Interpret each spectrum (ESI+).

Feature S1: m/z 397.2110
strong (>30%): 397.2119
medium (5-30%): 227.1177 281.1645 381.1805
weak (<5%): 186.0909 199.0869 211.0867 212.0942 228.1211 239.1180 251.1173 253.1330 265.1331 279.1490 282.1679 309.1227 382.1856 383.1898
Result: Ion C23H29N2O4+, likely [M+H]+ of C23H28N2O4; structure open. Confidence 0.89. Elutes at 20.6 min.
Assigned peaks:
m/z 186.0909 C12H12NO+
m/z 199.0869 C12H11N2O+
m/z 211.0867 C13H11N2O+
m/z 227.1177 C14H15N2O+
m/z 239.1180 C15H15N2O+
m/z 251.1173 C16H15N2O+
m/z 253.1330 C16H17N2O+
m/z 265.1331 C17H17N2O+
m/z 279.1490 C18H19N2O+
m/z 281.1645 C18H21N2O+
m/z 309.1227 C18H17N2O3+ loss of C5H12O
m/z 381.1805 C22H25N2O4+ loss of CH4
m/z 397.2119 C23H29N2O4+ (precursor)
Structure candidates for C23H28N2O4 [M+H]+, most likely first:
CCC1CN2CCc3c([nH]c4cccc(OC)c34)C2=CC1C(=COC)C(=O)OC: 0.35
not listed: 0.65

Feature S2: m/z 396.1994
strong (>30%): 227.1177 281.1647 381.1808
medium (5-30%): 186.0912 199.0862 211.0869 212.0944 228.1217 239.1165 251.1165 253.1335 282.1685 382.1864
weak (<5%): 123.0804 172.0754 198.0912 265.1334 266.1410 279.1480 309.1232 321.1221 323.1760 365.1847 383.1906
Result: Ion formula C23H27N2O4+; adduct and structure open. The selected precursor is its M+1 isotope peak. Confidence 0.91. Elutes at 20.6 min.

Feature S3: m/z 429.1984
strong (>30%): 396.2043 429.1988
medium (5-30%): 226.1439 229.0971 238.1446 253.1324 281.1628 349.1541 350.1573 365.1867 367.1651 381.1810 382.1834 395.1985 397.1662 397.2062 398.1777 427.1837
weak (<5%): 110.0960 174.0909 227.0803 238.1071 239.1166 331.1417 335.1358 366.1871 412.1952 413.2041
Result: Probably not a sample metabolite as such: calcium adduct ion, CaC18H35N3O4S+. Confidence 0.57. Elutes at 20.6 min.

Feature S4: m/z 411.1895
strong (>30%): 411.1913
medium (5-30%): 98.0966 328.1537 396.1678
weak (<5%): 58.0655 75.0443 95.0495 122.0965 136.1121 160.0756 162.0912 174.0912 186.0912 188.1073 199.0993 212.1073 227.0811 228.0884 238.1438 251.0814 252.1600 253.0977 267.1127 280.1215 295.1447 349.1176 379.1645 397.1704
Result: Best ion formula, uncertain: C23H27N2O5+. This ion alone may not settle the call. Confidence 0.53. Elutes at 20.6 min.
Assigned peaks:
m/z 58.0655 C3H8N+
m/z 75.0443 C3H7O2+
m/z 95.0495 C6H7O+
m/z 98.0966 C6H12N+
m/z 122.0965 C8H12N+
m/z 136.1121 C9H14N+
m/z 160.0756 C10H10NO+
m/z 162.0912 C10H12NO+
m/z 174.0912 C11H12NO+
m/z 186.0912 C12H12NO+
m/z 188.1073 C12H14NO+
m/z 199.0993 C13H13NO+•
m/z 212.1073 C14H14NO+
m/z 227.0811 C13H11N2O2+
m/z 228.0884 C13H12N2O2+•
m/z 238.1438 C13H20NO3+
m/z 251.0814 C15H11N2O2+
m/z 252.1600 C14H22NO3+
m/z 253.0977 C15H13N2O2+
m/z 267.1127 C16H15N2O2+
m/z 295.1447 C18H19N2O2+
m/z 328.1537 C19H22NO4+ loss of C4H5NO
m/z 349.1176 C20H17N2O4+ loss of C3H10O
m/z 379.1645 C22H23N2O4+ loss of CH4O
m/z 396.1678 C22H24N2O5+•
m/z 411.1913 C23H27N2O5+ (precursor)

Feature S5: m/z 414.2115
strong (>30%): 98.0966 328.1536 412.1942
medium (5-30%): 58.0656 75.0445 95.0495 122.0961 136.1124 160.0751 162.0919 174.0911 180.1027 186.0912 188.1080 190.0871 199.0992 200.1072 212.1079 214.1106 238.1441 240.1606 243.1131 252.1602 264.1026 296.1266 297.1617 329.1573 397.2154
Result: Low-mass fragments fit 136.1124 C9H14N+, 122.0961 C8H12N+, 98.0966 C6H12N+, 95.0495 C6H7O+, 75.0445 C3H7O2+, 58.0656 C3H8N+. No confident formula. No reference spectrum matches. Elutes at 20.6 min.

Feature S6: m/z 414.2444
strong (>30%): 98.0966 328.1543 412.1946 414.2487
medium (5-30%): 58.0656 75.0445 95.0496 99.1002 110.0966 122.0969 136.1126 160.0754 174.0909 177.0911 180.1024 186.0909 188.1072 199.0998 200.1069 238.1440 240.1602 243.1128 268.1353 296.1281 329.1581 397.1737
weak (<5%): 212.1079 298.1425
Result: Low-mass fragments fit 136.1126 C9H14N+, 122.0969 C8H12N+, 110.0966 C7H12N+, 98.0966 C6H12N+, 95.0496 C6H7O+, 75.0445 C3H7O2+, 58.0656 C3H8N+. No confident formula. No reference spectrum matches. Elutes at 20.6 min.

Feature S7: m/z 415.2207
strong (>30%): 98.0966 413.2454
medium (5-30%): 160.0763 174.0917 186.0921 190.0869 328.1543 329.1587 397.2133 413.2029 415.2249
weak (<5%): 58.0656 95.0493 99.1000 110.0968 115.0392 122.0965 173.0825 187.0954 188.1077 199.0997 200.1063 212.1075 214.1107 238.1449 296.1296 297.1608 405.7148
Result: Best ion formula, uncertain: C23H31N2O5+. This scan alone may not settle the call. Elutes at 20.6 min.

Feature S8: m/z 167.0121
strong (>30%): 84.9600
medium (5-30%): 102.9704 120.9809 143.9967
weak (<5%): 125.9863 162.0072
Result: Likely inorganic or metal-containing ion. Confidence 0.80. Elutes at 20.6 min.

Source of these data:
Species: Mitragyna speciosa
Instrument: Q Exactive Plus
Material: leaf
Method: positive mode, Q Exactive Plus
Strain: red vein
Dataset: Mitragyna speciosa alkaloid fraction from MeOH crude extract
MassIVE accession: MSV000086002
